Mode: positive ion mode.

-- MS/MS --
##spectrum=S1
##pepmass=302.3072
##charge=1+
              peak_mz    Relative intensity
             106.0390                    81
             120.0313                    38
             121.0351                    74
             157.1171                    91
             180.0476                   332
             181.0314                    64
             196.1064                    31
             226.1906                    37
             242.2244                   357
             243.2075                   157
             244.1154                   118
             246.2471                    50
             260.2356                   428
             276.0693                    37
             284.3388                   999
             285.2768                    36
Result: Ion formula C18H40NO2+; adduct and structure open. Much of the strong signal is not assigned to this ion. Observed at 30.4 min.

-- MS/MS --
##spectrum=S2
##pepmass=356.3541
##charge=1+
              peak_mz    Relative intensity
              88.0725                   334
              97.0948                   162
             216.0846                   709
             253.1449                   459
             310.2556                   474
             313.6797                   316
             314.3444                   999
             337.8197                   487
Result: Ion formula C22H46NO2+; adduct and structure open. Observed at 30.5 min.

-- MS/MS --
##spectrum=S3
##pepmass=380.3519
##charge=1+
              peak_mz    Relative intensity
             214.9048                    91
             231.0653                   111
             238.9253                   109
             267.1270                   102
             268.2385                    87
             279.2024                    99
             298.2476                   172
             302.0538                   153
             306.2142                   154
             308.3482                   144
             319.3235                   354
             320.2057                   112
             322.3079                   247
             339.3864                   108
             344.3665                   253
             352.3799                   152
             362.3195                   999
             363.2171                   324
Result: Best ion formula, uncertain: C22H47NNaO2+. This ion alone may not settle the call. Much of the strong signal is not assigned to this ion. Observed at 30.5 min.

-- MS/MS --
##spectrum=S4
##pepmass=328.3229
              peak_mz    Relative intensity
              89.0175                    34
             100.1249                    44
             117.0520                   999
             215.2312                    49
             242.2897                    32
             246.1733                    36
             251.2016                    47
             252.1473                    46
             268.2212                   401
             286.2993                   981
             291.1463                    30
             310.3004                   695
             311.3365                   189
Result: Best ion formula, uncertain: C20H42NO2+. Much of the strong signal is not assigned to this ion. Observed at 30.3 min.

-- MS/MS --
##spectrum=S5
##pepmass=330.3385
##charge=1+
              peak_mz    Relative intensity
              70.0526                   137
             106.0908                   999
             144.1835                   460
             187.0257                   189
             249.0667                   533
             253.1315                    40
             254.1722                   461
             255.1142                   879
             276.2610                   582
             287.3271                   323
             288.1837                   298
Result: Best ion formula, uncertain: C20H44NO2+. Much of the strong signal is not assigned to this ion. Observed at 30.2 min.

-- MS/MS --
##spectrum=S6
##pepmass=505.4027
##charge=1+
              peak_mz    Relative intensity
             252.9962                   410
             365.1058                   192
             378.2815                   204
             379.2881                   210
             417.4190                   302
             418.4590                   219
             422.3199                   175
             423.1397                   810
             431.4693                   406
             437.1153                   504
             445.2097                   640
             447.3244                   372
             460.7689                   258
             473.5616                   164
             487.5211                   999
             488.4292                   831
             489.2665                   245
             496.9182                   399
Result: Best ion formula, uncertain: C30H53N2O4+. A better scan would help confirm this. Much of the strong signal is not assigned to this ion. Observed at 30.5 min.

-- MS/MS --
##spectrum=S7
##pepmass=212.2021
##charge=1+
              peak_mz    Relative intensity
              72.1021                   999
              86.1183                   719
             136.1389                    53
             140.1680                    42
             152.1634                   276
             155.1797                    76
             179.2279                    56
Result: Best ion formula, uncertain: C13H26NO+. A better scan would help confirm this. Much of the strong signal is not assigned to this ion. Observed at 30.4 min.

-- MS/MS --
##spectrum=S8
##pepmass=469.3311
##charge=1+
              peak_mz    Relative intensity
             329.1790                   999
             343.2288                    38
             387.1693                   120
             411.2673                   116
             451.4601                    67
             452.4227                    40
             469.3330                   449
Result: Best ion formula, uncertain: C28H46NaO4+. A better scan would help confirm this. Much of the strong signal is not assigned to this ion. Observed at 30.5 min.

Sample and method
Source: Homo sapiens
Instrument: LTQ Orbitrap Velos
Study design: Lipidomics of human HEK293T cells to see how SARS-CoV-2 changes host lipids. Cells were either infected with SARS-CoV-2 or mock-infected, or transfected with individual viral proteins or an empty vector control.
Time: 48 h
Treatment: viral protein E plasmid
Strain: HEK293T
Material: cells
Dataset: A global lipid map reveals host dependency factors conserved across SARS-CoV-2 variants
